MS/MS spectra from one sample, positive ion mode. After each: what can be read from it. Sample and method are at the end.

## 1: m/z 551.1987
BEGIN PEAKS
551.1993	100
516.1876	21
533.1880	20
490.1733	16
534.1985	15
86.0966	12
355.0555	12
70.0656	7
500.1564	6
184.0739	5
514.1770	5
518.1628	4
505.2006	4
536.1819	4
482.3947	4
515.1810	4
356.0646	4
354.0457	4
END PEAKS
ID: Precursor loses H2O to 533.1880. By mass alone: 86.0966 C5H12N+, 70.0656 C4H8N+. Possible markers: 70.0656 (proline immonium). Candidate ion formulas, none certain: C27H32N2NaO9+, score 0.37. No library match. tR 4.1 min.

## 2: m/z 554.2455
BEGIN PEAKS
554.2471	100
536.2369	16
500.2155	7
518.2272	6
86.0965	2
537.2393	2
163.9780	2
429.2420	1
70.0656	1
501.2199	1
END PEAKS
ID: Precursor loses H2O to 536.2369, 3 H2O to 500.2155. By mass alone: 86.0965 C5H12N+, 70.0656 C4H8N+. Possible markers: 86.0965 (leucine or isoleucine immonium). No confident formula. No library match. tR 4.1 min.

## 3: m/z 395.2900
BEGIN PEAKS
211.1484	100 [C16H19+]
129.0703	43 [C10H9+]
253.1956	29 [C19H25+]
209.1324	28 [C16H17+]
252.1875	26 [C19H24+•]
95.0856	25 [C7H11+]
377.2838	22
313.2165	12 [C21H29O2+ loss of CH10N2O2]
157.1016	12 [C12H13+]
159.1168	12 [C12H15+]
177.0547	12 [C10H9O3+]
147.1173	11 [C11H15+]
155.0861	11 [C12H11+]
145.1016	11 [C11H13+]
161.1326	10 [C12H17+]
171.1169	10 [C13H15+]
251.1792	9 [C19H23+]
121.1018	9 [C9H13+]
END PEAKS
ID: Ion formula probably C22H39N2O4+. This scan alone may not settle the call. tR 4.1 min.

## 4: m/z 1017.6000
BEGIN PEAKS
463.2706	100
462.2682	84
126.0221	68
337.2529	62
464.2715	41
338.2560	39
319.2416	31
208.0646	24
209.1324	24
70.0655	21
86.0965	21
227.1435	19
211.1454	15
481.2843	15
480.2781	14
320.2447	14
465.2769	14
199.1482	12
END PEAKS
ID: By mass alone: 86.0965 C5H12N+, 70.0655 C4H8N+. Possible markers: 86.0965 (leucine or isoleucine immonium), 70.0655 (proline immonium). No confident formula. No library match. tR 4.2 min.

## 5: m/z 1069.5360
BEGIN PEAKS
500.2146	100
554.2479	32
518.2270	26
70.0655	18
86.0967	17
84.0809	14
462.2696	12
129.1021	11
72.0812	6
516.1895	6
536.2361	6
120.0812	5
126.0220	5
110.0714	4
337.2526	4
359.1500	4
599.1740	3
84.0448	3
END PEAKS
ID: By mass alone: 120.0812 C8H10N+, 86.0967 C5H12N+, 84.0809 C5H10N+, 72.0812 C4H10N+, 70.0655 C4H8N+. Possible markers: 86.0967 (leucine or isoleucine immonium), 70.0655 (proline immonium). No confident formula. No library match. tR 4.2 min.

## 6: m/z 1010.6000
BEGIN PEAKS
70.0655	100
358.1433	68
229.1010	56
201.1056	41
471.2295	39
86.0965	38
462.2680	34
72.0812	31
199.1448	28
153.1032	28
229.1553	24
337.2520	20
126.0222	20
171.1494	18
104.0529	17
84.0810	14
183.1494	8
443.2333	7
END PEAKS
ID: By mass alone: 171.1494 C9H19N2O+, 86.0965 C5H12N+, 84.0810 C5H10N+, 72.0812 C4H10N+, 70.0655 C4H8N+. Possible markers: 86.0965 (leucine or isoleucine immonium), 70.0655 (proline immonium). No confident formula. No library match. tR 4.2 min.

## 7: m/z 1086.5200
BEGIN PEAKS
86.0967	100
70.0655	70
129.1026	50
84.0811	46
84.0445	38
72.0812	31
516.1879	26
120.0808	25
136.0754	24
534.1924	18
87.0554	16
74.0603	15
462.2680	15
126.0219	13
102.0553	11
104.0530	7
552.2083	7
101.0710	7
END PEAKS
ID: By mass alone: 120.0808 C8H10N+, 102.0553 C4H8NO2+, 101.0710 C4H9N2O+, 87.0554 C3H7N2O+, 86.0967 C5H12N+, 84.0811 C5H10N+, 84.0445 C4H6NO+, 74.0603 C3H8NO+, 72.0812 C4H10N+, 70.0655 C4H8N+. Possible markers: 120.0808 (phenylalanine immonium), 86.0967 (leucine or isoleucine immonium), 84.0811 (lysine or pipecolate immonium). No confident formula. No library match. tR 4.2 min.

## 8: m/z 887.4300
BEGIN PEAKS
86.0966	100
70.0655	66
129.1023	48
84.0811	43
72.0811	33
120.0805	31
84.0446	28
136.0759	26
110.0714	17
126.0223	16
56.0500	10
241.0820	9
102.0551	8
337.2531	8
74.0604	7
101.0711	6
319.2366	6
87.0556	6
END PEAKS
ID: By mass alone: 136.0759 C8H10NO+, 120.0805 C8H10N+, 110.0714 C5H8N3+, 102.0551 C4H8NO2+, 101.0711 C4H9N2O+, 87.0556 C3H7N2O+, 86.0966 C5H12N+, 84.0811 C5H10N+, 84.0446 C4H6NO+, 74.0604 C3H8NO+, 72.0811 C4H10N+, 70.0655 C4H8N+, 56.0500 C3H6N+. Possible markers: 136.0759 (tyrosine immonium), 120.0805 (phenylalanine immonium), 110.0714 (histidine immonium). No confident formula. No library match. tR 4.2 min.

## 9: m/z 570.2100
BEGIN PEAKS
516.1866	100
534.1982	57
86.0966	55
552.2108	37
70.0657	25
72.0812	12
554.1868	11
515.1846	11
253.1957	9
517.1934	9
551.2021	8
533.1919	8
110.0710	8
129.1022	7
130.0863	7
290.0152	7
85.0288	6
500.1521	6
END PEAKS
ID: By mass alone: 130.0863 C6H12NO2+, 110.0710 C5H8N3+, 86.0966 C5H12N+, 85.0288 C4H5O2+, 72.0812 C4H10N+, 70.0657 C4H8N+. Possible markers: 86.0966 (leucine or isoleucine immonium), 70.0657 (proline immonium). No confident formula. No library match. tR 4.2 min.

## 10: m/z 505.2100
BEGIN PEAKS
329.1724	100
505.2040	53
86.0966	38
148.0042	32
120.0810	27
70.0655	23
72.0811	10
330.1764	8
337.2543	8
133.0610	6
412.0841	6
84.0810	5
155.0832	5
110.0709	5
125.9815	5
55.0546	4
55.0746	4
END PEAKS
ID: By mass alone: 120.0810 C8H10N+, 86.0966 C5H12N+, 84.0810 C5H10N+, 72.0811 C4H10N+, 70.0655 C4H8N+. Possible markers: 120.0810 (phenylalanine immonium), 86.0966 (leucine or isoleucine immonium), 70.0655 (proline immonium). No confident formula. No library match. tR 4.3 min.

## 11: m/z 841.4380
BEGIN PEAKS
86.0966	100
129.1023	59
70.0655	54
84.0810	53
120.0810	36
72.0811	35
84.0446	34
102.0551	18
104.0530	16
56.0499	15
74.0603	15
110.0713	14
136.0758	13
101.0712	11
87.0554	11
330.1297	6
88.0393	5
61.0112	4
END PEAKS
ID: By mass alone: 136.0758 C8H10NO+, 120.0810 C8H10N+, 110.0713 C5H8N3+, 102.0551 C4H8NO2+, 101.0712 C4H9N2O+, 88.0393 C3H6NO2+, 87.0554 C3H7N2O+, 86.0966 C5H12N+, 84.0810 C5H10N+, 84.0446 C4H6NO+, 74.0603 C3H8NO+, 72.0811 C4H10N+, 70.0655 C4H8N+, 56.0499 C3H6N+. Possible markers: 120.0810 (phenylalanine immonium), 86.0966 (leucine or isoleucine immonium), 84.0810 (lysine or pipecolate immonium). No confident formula. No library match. tR 4.3 min.

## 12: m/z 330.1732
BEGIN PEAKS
330.1735	100 [C16H28NO4S+ precursor]
228.0484	32
133.1012	18 [C10H13+]
132.0117	18 [C4H6NO2S+]
226.1807	14 [C13H24NO2+]
93.0699	13 [C7H9+]
252.1412	11 [C14H22NOS+ loss of C2H6O3]
209.0995	11 [C12H17OS+]
284.1690	10 [C15H26NO2S+ loss of CH2O2]
147.1169	10 [C11H15+]
175.1119	10 [C12H15O+]
81.0702	10 [C6H9+]
270.1541	10
157.1012	9 [C12H13+]
97.0106	9 [C5H5S+]
177.1277	9 [C12H17O+]
86.0059	8 [C3H4NS+]
159.1172	8 [C12H15+]
END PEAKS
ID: Ion formula probably C16H28NO4S+. tR 4.3 min.
Chance of each structure for C16H27NO4S [M+H]+: COC(=O)CCCCCCC=CCCC1NC(C(=O)O)CS1 (in silico), p=0.11 | something else, p=0.89

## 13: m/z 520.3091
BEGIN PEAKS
148.0040	100
126.0221	49 [C2H8NO3S+]
395.2959	31 [C22H44NaO2S+]
253.1954	29
269.1900	28 [C19H25O+]
377.2852	27 [C22H42NaOS+]
484.2488	15
95.0856	14 [C7H11+]
395.2542	12
159.1169	11 [C12H15+]
349.2898	11
109.1013	11 [C8H13+]
211.1484	11
161.1325	11 [C12H17+]
147.1168	10 [C11H15+]
81.0700	10 [C6H9+]
520.3076	10 [C27H47NNaO5S+ precursor]
86.0967	10 [C5H12N+]
END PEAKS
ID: Ion formula probably C27H47NNaO5S+. This scan alone may not settle the call. tR 4.4 min.

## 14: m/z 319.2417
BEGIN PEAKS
319.2434	100 [C24H31+ precursor]
209.1327	41 [C16H17+]
301.2158	15
87.0442	10
223.1491	7 [C17H19+ loss of C7H12]
283.2067	6
131.0861	6 [C10H11+]
185.1335	6 [C14H17+]
157.1014	5 [C12H13+]
171.1177	5 [C13H15+]
275.2007	4
67.0548	4 [C5H7+]
241.1958	4 [C18H25+ loss of C6H6]
145.1015	4 [C11H13+]
159.1177	4 [C12H15+]
115.0394	4
121.1009	4 [C9H13+]
105.0701	4 [C8H9+]
END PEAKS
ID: Ion formula probably C24H31+. This scan alone may not settle the call. tR 4.4 min.

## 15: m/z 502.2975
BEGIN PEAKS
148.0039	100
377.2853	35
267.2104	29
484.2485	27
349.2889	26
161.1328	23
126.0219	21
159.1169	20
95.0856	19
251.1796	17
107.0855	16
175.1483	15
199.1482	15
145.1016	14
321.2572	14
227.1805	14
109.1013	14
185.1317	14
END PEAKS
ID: By mass alone: 161.1328 C12H17+, 159.1169 C12H15+, 145.1016 C11H13+, 109.1013 C8H13+, 107.0855 C8H11+, 95.0856 C7H11+. No confident formula. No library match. tR 4.4 min.

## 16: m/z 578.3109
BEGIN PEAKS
148.0039	100
542.2885	59
86.0966	57 [C5H12N+]
524.2814	41
416.2924	30
578.3120	29 [C29H49NNaO7S+ precursor]
70.0654	26 [C4H8N+]
560.3020	21 [C29H47NNaO6S+ loss of H2O]
72.0812	11 [C4H10N+]
84.0446	10 [C4H6NO+]
129.1026	9
84.0809	8 [C5H10N+]
120.0807	7 [C8H10N+]
110.0712	5
368.0309	5
308.1842	5 [C15H27NNaO4+]
104.0537	5 [C4H10NS+]
56.0500	4 [C3H6N+]
END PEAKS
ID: Ion formula probably C29H49NNaO7S+. This scan alone may not settle the call. tR 4.4 min.

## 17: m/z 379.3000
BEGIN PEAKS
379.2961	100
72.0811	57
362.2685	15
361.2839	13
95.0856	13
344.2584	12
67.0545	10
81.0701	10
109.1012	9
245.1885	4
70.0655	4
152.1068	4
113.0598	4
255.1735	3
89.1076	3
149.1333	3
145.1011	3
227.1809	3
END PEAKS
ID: By mass alone: 152.1068 C9H14NO+, 113.0598 C6H9O2+, 109.1012 C8H13+, 95.0856 C7H11+, 89.1076 C4H13N2+, 81.0701 C6H9+, 72.0811 C4H10N+, 70.0655 C4H8N+, 67.0545 C5H7+. No confident formula. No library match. tR 4.4 min.

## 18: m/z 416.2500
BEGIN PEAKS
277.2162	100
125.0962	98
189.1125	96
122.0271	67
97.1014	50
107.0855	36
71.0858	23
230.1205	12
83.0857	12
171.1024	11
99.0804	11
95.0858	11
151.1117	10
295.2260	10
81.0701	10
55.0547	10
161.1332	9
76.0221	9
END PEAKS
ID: By mass alone: 171.1024 C9H15O3+, 161.1332 C12H17+, 151.1117 C10H15O+, 125.0962 C8H13O+, 107.0855 C8H11+, 99.0804 C6H11O+, 97.1014 C7H13+, 95.0858 C7H11+, 83.0857 C6H11+, 81.0701 C6H9+, 71.0858 C5H11+, 55.0547 C4H7+. No confident formula. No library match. tR 4.4 min.

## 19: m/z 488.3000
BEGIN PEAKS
488.2986	100 [C26H43NNaO6+ precursor]
413.2669	10 [C24H38NaO4+ loss of C2H5NO2]
470.2869	10 [C26H41NNaO5+ loss of H2O]
86.0965	5 [C5H12N+]
228.0480	1 [C7H11NNaO6+]
91.9256	1
70.0655	1 [C4H8N+]
195.9740	1
245.1433	1
72.9710	1
END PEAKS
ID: Likely glycocholic acid, CC(CCC(=O)NCC(=O)O)C1CCC2C3C(O)CC4CC(O)CCC4(C)C3CC(O)C12C or a close isomer (C26H43NO6, [M+Na]+). Class: Steroids and steroid derivatives. tR 4.5 min.

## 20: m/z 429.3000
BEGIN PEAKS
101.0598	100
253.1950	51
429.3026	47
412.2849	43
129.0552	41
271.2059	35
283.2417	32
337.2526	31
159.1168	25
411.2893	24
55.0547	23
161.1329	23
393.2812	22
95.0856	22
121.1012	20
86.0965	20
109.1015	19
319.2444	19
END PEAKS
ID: Precursor loses H2O to 411.2893, C6H10O4 to 283.2417. By mass alone: 161.1329 C12H17+, 159.1168 C12H15+, 129.0552 C6H9O3+, 121.1012 C9H13+, 109.1015 C8H13+, 101.0598 C5H9O2+, 95.0856 C7H11+, 86.0965 C5H12N+, 55.0547 C4H7+. Possible markers: 86.0965 (leucine or isoleucine immonium). No confident formula. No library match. tR 4.5 min.

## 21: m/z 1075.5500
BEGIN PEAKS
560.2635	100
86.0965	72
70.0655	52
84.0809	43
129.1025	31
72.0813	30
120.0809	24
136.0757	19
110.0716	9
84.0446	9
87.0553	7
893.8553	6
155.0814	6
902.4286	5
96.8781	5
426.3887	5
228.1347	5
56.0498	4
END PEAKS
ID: By mass alone: 155.0814 C7H11N2O2+, 136.0757 C8H10NO+, 120.0809 C8H10N+, 110.0716 C5H8N3+, 87.0553 C3H7N2O+, 86.0965 C5H12N+, 84.0809 C5H10N+, 84.0446 C4H6NO+, 72.0813 C4H10N+, 70.0655 C4H8N+. Possible markers: 136.0757 (tyrosine immonium), 120.0809 (phenylalanine immonium), 86.0965 (leucine or isoleucine immonium). No confident formula. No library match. tR 4.5 min.

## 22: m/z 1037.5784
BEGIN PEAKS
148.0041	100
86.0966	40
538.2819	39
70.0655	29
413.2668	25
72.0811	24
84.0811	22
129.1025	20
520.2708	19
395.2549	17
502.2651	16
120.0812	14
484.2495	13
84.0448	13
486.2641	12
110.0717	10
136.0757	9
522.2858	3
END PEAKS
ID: By mass alone: 136.0757 C8H10NO+, 120.0812 C8H10N+, 110.0717 C5H8N3+, 86.0966 C5H12N+, 84.0811 C5H10N+, 84.0448 C4H6NO+, 72.0811 C4H10N+, 70.0655 C4H8N+. Possible markers: 86.0966 (leucine or isoleucine immonium), 84.0811 (lysine or pipecolate immonium), 70.0655 (proline immonium). No confident formula. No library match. tR 4.5 min.

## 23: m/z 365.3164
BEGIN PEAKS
365.3173	100 [C22H41N2O2+ precursor]
72.0811	72 [C4H10N+]
348.2899	67 [C22H38NO2+ loss of NH3]
70.0655	24 [C4H8N+]
81.0702	14 [C6H9+]
95.0857	14 [C7H11+]
138.0550	12 [C7H8NO2+]
107.0858	7 [C8H11+]
109.1014	7 [C8H13+]
55.0547	6 [C4H7+]
121.1008	6 [C9H13+]
98.0600	5 [C5H8NO+]
67.0546	5 [C5H7+]
79.0545	4 [C6H7+]
93.0700	4 [C7H9+]
349.2936	4
147.1169	4 [C11H15+]
133.1015	3 [C10H13+]
END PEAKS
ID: A weak lead: FA 18:3;O amide of putrescine, C22H40N2O2, [M+H]+. tR 4.6 min.

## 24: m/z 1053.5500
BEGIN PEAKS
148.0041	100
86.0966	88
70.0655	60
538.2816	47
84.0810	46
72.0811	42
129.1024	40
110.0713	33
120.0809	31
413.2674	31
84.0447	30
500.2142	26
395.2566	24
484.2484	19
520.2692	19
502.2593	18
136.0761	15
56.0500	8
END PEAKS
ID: By mass alone: 136.0761 C8H10NO+, 120.0809 C8H10N+, 110.0713 C5H8N3+, 86.0966 C5H12N+, 84.0810 C5H10N+, 84.0447 C4H6NO+, 72.0811 C4H10N+, 70.0655 C4H8N+, 56.0500 C3H6N+. Possible markers: 136.0761 (tyrosine immonium), 120.0809 (phenylalanine immonium), 110.0713 (histidine immonium). No confident formula. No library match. tR 4.6 min.

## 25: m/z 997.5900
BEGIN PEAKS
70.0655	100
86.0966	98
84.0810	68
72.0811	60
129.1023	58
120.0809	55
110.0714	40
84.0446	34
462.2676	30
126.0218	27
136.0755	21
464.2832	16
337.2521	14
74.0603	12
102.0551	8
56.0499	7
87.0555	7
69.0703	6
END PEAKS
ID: By mass alone: 136.0755 C8H10NO+, 120.0809 C8H10N+, 110.0714 C5H8N3+, 102.0551 C4H8NO2+, 87.0555 C3H7N2O+, 86.0966 C5H12N+, 84.0810 C5H10N+, 84.0446 C4H6NO+, 74.0603 C3H8NO+, 72.0811 C4H10N+, 70.0655 C4H8N+, 69.0703 C5H9+, 56.0499 C3H6N+. Possible markers: 136.0755 (tyrosine immonium), 120.0809 (phenylalanine immonium), 110.0714 (histidine immonium). No confident formula. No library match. tR 4.6 min.

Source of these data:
Species: Mus musculus
MS platform: Q Exactive
Method: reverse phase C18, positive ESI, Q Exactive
Extract: methanol-water (1:1)
Material: jejunum
Study: ABX 3D Mouse Plates 1-16
Keywords: 3DMouse
